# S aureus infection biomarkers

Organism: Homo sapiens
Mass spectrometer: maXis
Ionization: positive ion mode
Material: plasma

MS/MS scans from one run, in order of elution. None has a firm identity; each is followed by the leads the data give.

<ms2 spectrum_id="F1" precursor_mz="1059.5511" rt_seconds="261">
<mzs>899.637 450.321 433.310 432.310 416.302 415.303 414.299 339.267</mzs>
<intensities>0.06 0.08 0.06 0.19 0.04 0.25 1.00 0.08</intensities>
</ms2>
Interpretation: Ion formula probably C52H87N2O16S2+. Likely class: Steroids and steroid derivatives.
Possible structures for C26H43NO8S [2M+H]+ (probability): CC(CCC(=O)NCC(=O)O)C1CCC2C3C(O)CC4CC(OS(=O)(=O)O)CCC4(C)C3CCC12C 30% | glycochenodeoxycholic acid 7-sulfate, CC(CCC(=O)NCC(=O)O)C1CCC2C3C(OS(=O)(=O)O)CC4CC(O)CCC4(C)C3CCC12C 4% | other 66%

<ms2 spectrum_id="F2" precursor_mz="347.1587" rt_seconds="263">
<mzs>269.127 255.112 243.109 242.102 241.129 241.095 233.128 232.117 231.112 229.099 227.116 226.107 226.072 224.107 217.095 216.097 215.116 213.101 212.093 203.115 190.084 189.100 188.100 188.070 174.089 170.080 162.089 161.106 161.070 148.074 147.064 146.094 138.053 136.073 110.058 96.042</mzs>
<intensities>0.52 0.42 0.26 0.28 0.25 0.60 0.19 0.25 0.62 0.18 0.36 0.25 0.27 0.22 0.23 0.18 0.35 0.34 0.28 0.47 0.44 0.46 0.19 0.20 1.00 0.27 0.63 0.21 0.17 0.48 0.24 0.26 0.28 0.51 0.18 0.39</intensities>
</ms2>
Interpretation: Ion formula probably C18H23N2O5+.
Peaks: m/z 96.042 C5H6NO+ | m/z 110.058 C6H8NO+ | m/z 136.073 C8H10NO+ | m/z 138.053 C7H8NO2+ | m/z 146.094 C10H12N+ | m/z 147.064 C6H11O4+ | m/z 148.074 C9H10NO+ | m/z 161.070 C9H9N2O+ | m/z 161.106 C10H13N2+ | m/z 162.089 C10H12NO+ | m/z 170.080 C8H12NO3+ | m/z 174.089 C11H12NO+ | m/z 188.070 C11H10NO2+ | m/z 189.100 C11H13N2O+ | m/z 190.084 C11H12NO2+ | m/z 203.115 C12H15N2O+ | m/z 213.101 C13H13N2O+ | m/z 215.116 C13H15N2O+ | m/z 217.095 C12H13N2O2+ | m/z 224.107 C15H14NO+ | m/z 226.107 C11H16NO4+ | m/z 227.116 C14H15N2O+ | m/z 231.112 C13H15N2O2+ | m/z 233.128 C13H17N2O2+ | m/z 241.095 C14H13N2O2+ | m/z 241.129 C15H17N2O+ | m/z 243.109 C14H15N2O2+ | m/z 255.112 C15H15N2O2+ | m/z 269.127 C16H17N2O2+

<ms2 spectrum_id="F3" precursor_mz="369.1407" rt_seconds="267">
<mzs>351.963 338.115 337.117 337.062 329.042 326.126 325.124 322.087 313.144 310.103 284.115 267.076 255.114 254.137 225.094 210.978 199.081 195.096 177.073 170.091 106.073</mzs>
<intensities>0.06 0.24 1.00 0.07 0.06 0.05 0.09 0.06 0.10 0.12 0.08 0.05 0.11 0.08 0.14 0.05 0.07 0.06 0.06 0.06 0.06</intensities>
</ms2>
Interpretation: Ion formula probably C18H22N2NaO5+. This ion alone may not settle the call.

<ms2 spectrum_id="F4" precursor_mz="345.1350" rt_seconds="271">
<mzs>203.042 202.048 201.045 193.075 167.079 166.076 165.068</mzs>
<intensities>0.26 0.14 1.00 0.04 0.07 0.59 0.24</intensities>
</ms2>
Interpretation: Likely De(carboxymethoxy) cetirizine acetic acid, O=C(O)CN1CCN(C(c2ccccc2)c2ccc(Cl)cc2)CC1 (C19H21ClN2O2, [M+H]+). Likely class: Benzene and substituted derivatives.
Possible structures for C19H21ClN2O2 [M+H]+ (probability): De(carboxymethoxy) cetirizine acetic acid, O=C(O)CN1CCN(C(c2ccccc2)c2ccc(Cl)cc2)CC1 78% | other 22%
Peaks: m/z 165.068 C13H9+ | m/z 201.045 C13H10Cl+ (piece *C(c1ccccc1)c1ccc(Cl)cc1)

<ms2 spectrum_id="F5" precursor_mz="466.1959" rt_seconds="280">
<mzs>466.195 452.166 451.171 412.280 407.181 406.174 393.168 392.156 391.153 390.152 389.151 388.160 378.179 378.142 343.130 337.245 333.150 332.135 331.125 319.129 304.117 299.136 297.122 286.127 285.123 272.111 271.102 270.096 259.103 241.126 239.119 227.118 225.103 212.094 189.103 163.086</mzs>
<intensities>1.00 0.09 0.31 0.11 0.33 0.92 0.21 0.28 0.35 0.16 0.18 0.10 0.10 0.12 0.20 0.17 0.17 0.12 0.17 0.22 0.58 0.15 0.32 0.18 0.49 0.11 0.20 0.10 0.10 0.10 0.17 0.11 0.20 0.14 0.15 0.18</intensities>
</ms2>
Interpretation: Likely formula C25H27N3O6 ([M+H]+, ion C25H28N3O6+). A better scan would help confirm this.
Possible structures for C25H27N3O6 [M+H]+ (probability): Uroerythrin, C=CC1=C(C)C(=O)N=C1C=c1[nH]c(=Cc2[nH]c(O)c(C)c2CCC(=O)O)c(CCC(=O)O)c1C 27% | C=CC1=C(C)C(=O)NC1=Cc1[nH]c(C=C2NC(=O)C(C)=C2CCC(=O)O)c(CCC(=O)O)c1C 6% | C=CC1=C(C)C(=Cc2[nH]c(C=C3NC(=O)C(C)=C3CCC(=O)O)c(CCC(=O)O)c2C)NC1=O 6% | C=CC1=C(C)C(C=c2[nH]c(=Cc3[nH]c(O)c(C)c3CCC(=O)O)c(CCC(=O)O)c2C)=NC1=O 5% | C=Cc1c(C=c2[nH]c(=CC3=NC(=O)C(C)=C3CCC(=O)O)c(CCC(=O)O)c2C)[nH]c(O)c1C 3% | other 53%
Peaks: m/z 163.086 C9H11N2O+ | m/z 225.103 C14H13N2O+ | m/z 227.118 C14H15N2O+ | m/z 270.096 C12H16NO6+ | m/z 272.111 C12H18NO6+ | m/z 299.136 C17H19N2O3+ | m/z 304.117 C16H18NO5+ | m/z 331.125 C17H19N2O5+ | m/z 332.135 C20H18N3O2+ | m/z 343.130 C23H19O3+ | m/z 378.142 C21H20N3O4+ | m/z 378.179 C22H24N3O3+ | m/z 388.160 C23H22N3O3+ | m/z 391.153 C24H23O5+ | m/z 392.156 C22H22N3O4+ | m/z 393.168 C24H25O5+ | m/z 406.174 C23H24N3O4+ | m/z 466.195 C25H28N3O6+ precursor

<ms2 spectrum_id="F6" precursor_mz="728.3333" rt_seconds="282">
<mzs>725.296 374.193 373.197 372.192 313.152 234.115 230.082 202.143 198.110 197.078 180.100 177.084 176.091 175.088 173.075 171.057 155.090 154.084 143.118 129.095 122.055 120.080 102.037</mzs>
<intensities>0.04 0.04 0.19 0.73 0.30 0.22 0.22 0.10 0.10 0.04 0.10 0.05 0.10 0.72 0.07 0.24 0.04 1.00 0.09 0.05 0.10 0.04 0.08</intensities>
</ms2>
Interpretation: Formula candidates: C41H50N3O7S+ (95% of fragment height).

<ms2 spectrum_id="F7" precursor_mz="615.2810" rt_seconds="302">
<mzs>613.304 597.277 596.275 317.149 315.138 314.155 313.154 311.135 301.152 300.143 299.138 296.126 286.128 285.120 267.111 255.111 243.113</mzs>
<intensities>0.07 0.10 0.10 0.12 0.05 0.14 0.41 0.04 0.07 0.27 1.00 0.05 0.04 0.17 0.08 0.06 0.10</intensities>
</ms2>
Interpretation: Ion formula probably C34H39N4O7+.
Peaks: m/z 255.111 C15H15N2O2+ | m/z 267.111 C16H15N2O2+ | m/z 285.120 C16H17N2O3+ | m/z 286.128 C13H20NO6+ | m/z 296.126 C18H18NO3+ | m/z 301.152 C17H21N2O3+ | m/z 315.138 C22H19O2+

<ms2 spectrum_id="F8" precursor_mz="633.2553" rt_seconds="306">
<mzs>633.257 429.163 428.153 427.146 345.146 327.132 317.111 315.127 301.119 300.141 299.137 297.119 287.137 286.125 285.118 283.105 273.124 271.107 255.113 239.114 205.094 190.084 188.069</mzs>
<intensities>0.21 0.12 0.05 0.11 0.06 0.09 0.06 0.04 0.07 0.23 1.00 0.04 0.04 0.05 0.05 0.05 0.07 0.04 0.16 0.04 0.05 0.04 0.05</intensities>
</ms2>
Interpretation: Ion formula probably C33H37N4O9+.
Peaks: m/z 188.069 C11H10NO2+ | m/z 190.084 C11H12NO2+ | m/z 205.094 C11H13N2O2+ | m/z 283.105 C16H15N2O3+ | m/z 286.125 C13H20NO6+ | m/z 287.137 C16H19N2O3+ | m/z 299.137 C17H19N2O3+ | m/z 315.127 C12H19N4O6+ | m/z 317.111 C16H17N2O5+ | m/z 345.146 C23H21O3+ | m/z 633.257 C33H37N4O9+ precursor

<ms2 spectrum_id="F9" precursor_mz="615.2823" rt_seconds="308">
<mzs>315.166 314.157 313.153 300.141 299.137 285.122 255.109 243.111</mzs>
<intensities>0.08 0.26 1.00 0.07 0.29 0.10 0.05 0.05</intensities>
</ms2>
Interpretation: Ion formula probably C34H39N4O7+.
Peaks: m/z 243.111 C14H15N2O2+ | m/z 299.137 C17H19N2O3+ | m/z 313.153 C18H21N2O3+

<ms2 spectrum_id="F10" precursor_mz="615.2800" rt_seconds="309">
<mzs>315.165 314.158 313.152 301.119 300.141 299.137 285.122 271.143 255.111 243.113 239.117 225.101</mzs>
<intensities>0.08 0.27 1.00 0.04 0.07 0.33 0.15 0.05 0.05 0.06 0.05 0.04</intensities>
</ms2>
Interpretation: Ion formula probably C34H39N4O7+.
Peaks: m/z 225.101 C14H13N2O+ | m/z 239.117 C15H15N2O+ | m/z 255.111 C15H15N2O2+ | m/z 301.119 C21H17O2+ | m/z 313.152 C18H21N2O3+

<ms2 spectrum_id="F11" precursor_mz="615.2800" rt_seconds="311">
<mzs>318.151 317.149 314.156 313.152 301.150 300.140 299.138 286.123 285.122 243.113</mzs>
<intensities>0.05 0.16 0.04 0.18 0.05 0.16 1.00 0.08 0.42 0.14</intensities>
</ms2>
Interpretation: Ion formula probably C34H39N4O7+.
Peaks: m/z 313.152 C18H21N2O3+

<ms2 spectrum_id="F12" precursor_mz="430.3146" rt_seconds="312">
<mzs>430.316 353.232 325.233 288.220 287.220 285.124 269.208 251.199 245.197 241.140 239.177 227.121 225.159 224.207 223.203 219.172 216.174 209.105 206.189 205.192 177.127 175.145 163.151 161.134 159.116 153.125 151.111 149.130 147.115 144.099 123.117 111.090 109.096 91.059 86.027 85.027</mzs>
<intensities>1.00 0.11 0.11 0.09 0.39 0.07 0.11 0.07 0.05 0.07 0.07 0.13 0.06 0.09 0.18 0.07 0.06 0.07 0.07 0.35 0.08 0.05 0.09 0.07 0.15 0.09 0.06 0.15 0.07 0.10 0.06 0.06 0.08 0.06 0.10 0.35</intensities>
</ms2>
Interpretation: Composition C23H44NO6+; not identified further. A better scan would help confirm this.
Peaks: m/z 85.027 C4H5O2+ | m/z 123.117 C9H15+ | m/z 147.115 C11H15+ | m/z 149.130 C11H17+ | m/z 151.111 C10H15O+ | m/z 153.125 C10H17O+ | m/z 159.116 C12H15+ | m/z 177.127 C12H17O+ | m/z 205.192 C15H25+ | m/z 206.189 C14H24N+ | m/z 216.174 C15H22N+ | m/z 219.172 C15H23O+ | m/z 223.203 C15H27O+ | m/z 241.140 C13H21O4+ | m/z 251.199 C16H27O2+ | m/z 269.208 C16H29O3+ | m/z 287.220 C16H31O4+ | m/z 325.233 C19H33O4+ | m/z 353.232 C20H33O5+ | m/z 430.316 C23H44NO6+ precursor

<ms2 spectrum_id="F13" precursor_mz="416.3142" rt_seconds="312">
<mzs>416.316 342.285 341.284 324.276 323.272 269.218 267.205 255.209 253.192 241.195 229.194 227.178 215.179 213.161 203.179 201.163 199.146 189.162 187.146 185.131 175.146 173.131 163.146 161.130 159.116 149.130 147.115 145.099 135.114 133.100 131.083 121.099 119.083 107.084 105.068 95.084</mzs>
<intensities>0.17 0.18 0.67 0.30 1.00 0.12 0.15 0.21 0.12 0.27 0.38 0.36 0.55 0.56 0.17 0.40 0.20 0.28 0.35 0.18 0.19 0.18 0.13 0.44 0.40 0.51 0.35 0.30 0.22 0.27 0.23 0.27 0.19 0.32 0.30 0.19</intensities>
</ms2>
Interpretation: Likely Glycolithocholic acid, CC(CCC(=O)NCC(=O)O)C1CCC2C3CCC4CC(O)CCC4(C)C3CCC12C or a close isomer (C26H43NO4, [M+H-H2O]+). Likely class: Steroids and steroid derivatives.
Possible structures for C26H43NO4 [M+H-H2O]+ (probability): Glycolithocholic acid, CC(CCC(=O)NCC(=O)O)C1CCC2C3CCC4CC(O)CCC4(C)C3CCC12C 22% | other 78%
Peaks: m/z 95.084 C7H11+ | m/z 105.068 C8H9+ | m/z 107.084 C8H11+ | m/z 119.083 C9H11+ | m/z 121.099 C9H13+ | m/z 131.083 C10H11+ | m/z 133.100 C10H13+ | m/z 135.114 C10H15+ | m/z 145.099 C11H13+ | m/z 147.115 C11H15+ | m/z 149.130 C11H17+ | m/z 159.116 C12H15+ | m/z 161.130 C12H17+ | m/z 163.146 C12H19+ | m/z 173.131 C13H17+ | m/z 175.146 C13H19+ | m/z 185.131 C14H17+ | m/z 187.146 C14H19+ | m/z 189.162 C14H21+ | m/z 199.146 C15H19+ | m/z 201.163 C15H21+ | m/z 203.179 C15H23+ | m/z 213.161 C16H21+ | m/z 215.179 C16H23+ | m/z 227.178 C17H23+ | m/z 229.194 C17H25+ | m/z 241.195 C18H25+ | m/z 253.192 C19H25+ | m/z 255.209 C19H27+ | m/z 323.272 C24H35+ | m/z 341.284 C24H37O+ | m/z 416.316 C26H42NO3+ precursor

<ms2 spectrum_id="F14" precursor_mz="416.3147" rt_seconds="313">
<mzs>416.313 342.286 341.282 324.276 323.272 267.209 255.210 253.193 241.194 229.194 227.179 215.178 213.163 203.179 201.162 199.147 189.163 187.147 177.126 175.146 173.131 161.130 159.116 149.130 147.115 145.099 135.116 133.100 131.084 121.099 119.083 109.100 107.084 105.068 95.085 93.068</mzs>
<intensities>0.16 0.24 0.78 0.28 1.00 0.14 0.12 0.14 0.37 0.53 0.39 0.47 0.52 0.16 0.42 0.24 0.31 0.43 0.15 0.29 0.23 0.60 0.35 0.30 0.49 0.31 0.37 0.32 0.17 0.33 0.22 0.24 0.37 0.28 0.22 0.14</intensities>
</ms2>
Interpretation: Likely Glycolithocholic acid, CC(CCC(=O)NCC(=O)O)C1CCC2C3CCC4CC(O)CCC4(C)C3CCC12C or a close isomer (C26H43NO4, [M+H-H2O]+). Likely class: Steroids and steroid derivatives.
Possible structures for C26H43NO4 [M+H-H2O]+ (probability): Glycolithocholic acid, CC(CCC(=O)NCC(=O)O)C1CCC2C3CCC4CC(O)CCC4(C)C3CCC12C 12% | CC(CCC(=O)O)C1CCC2C3CCC4CC(OC(=O)CN)CCC4(C)C3CCC12C 4% | other 84%
Peaks: m/z 93.068 C7H9+ | m/z 95.085 C7H11+ | m/z 105.068 C8H9+ | m/z 107.084 C8H11+ | m/z 109.100 C8H13+ | m/z 119.083 C9H11+ | m/z 121.099 C9H13+ | m/z 131.084 C10H11+ | m/z 133.100 C10H13+ | m/z 135.116 C10H15+ | m/z 145.099 C11H13+ | m/z 147.115 C11H15+ | m/z 149.130 C11H17+ | m/z 159.116 C12H15+ | m/z 161.130 C12H17+ | m/z 173.131 C13H17+ | m/z 175.146 C13H19+ | m/z 177.126 C12H17O+ | m/z 187.147 C14H19+ | m/z 189.163 C14H21+ | m/z 199.147 C15H19+ | m/z 201.162 C15H21+ | m/z 203.179 C15H23+ | m/z 213.163 C16H21+ | m/z 215.178 C16H23+ | m/z 227.179 C17H23+ | m/z 229.194 C17H25+ | m/z 241.194 C18H25+ | m/z 253.193 C19H25+ | m/z 255.210 C19H27+ | m/z 267.209 C20H27+ | m/z 323.272 C24H35+ | m/z 341.282 C24H37O+ | m/z 416.313 C26H42NO3+ precursor

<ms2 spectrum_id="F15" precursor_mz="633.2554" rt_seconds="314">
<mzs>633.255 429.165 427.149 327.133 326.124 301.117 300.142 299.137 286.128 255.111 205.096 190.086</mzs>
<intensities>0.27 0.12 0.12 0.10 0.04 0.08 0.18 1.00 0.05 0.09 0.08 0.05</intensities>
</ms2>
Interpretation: Ion formula probably C33H37N4O9+.
Peaks: m/z 190.086 C11H12NO2+ | m/z 205.096 C11H13N2O2+ | m/z 255.111 C15H15N2O2+ | m/z 633.255 C33H37N4O9+ precursor
